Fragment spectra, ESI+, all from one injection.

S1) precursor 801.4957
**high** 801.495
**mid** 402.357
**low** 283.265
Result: Best ion formula, uncertain: C40H74NaO14+. This ion alone may not settle the call. Retention 7.6 min.

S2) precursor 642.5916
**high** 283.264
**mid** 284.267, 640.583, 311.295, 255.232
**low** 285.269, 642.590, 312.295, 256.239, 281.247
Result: Best ion formula, uncertain: C39H78NO5+. Retention 11.7 min.

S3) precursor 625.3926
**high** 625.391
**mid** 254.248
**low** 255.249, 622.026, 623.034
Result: Composition C32H58NaO10+; not identified further. This ion alone may not settle the call. Retention 7.7 min.

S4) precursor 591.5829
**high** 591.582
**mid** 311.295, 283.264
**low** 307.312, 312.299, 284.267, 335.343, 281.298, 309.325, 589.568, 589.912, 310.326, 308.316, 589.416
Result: Fragments: 335.343 C22H43N2+, 311.295 C20H39O2+, 309.325 C20H41N2+, 307.312 C20H39N2+, 283.264 C18H35O2+, 281.298 C18H37N2+. Best ion formula, uncertain: C38H75N2O2+. Estimated probability 0.58. Retention 12.2 min.

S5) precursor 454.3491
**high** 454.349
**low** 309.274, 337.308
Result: Best ion formula, uncertain: C24H49NNaO5+. This ion alone may not settle the call. Estimated probability 0.67. Retention 8.7 min.

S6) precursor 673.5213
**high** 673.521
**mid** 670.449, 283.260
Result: Best ion formula, uncertain: C40H74KO5+. This ion alone may not settle the call. Retention 12.0 min.

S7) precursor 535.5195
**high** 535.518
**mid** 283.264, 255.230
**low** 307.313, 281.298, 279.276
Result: Fragments: 307.313 C20H39N2+, 283.264 C18H35O2+, 281.298 C18H37N2+, 255.230 C16H31O2+. Best ion formula, uncertain: C34H67N2O2+. Estimated probability 0.71. Retention 11.1 min.
Structure candidates for C34H66N2O2 [M+H]+, most likely first: CCCCCCCCCCCCCCC1=NCCN1C(CC)OC(=O)CCCCCCCCCCCCC (15%); CCCCCCCCCCCCCCCC1(CCOC(=O)CCCCCCCCCCCCC)NC=CN1 (3%); something else (82%)

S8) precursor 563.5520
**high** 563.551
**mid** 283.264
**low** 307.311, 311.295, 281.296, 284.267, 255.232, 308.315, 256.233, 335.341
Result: Assigned ions: 311.295 C20H39O2+, 307.311 C20H39N2+, 283.264 C18H35O2+. Tentatively CCCCCCCCCCCCCCCC(=O)OCCN1CCN=C1CCCCCCCCCCCCCCC or a related isomer (C36H70N2O2, [M+H]+). Estimated probability 0.56. Retention 11.5 min.
Structure candidates for C36H70N2O2 [M+H]+, most likely first: CCCCCCCCCCCCCCCC(=O)OCCN1CCN=C1CCCCCCCCCCCCCCC (56%); something else (44%)

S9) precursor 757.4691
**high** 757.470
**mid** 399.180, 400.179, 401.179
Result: Likely formula C38H70O13 ([M+Na]+, ion C38H70NaO13+). This ion alone may not settle the call. Estimated probability 0.81. Retention 7.7 min.

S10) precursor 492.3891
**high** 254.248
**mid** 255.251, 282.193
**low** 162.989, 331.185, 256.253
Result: Fragment formulas: 282.193 C12H28NO6+, 254.248 C16H32NO+. Best ion formula, uncertain: C26H54NO7+. Estimated probability 0.68. Retention 7.8 min.

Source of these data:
Species named by the depositors: Homo sapiens
Instrument: maXis
Health: no asthma
Material: child mattress dust
Study: Mattress Dust
